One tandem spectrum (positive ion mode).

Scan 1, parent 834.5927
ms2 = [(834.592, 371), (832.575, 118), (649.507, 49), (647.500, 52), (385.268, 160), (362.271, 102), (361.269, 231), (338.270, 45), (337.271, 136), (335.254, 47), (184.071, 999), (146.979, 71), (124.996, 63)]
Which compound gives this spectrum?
Best ion formula, uncertain: C48H85NO8P+. A better scan would help confirm this. Retention time: 11.7 min.

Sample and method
Organism: Homo sapiens
Instrument: maXis
Study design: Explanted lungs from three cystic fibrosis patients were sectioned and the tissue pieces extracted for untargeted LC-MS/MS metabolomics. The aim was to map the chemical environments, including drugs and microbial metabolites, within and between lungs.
Extract: ethyl acetate:methanol:water 2:2:1
Material: lung tissue
Clinical group: cystic fibrosis
Project: Cystic Fibrosis Human lung tissue
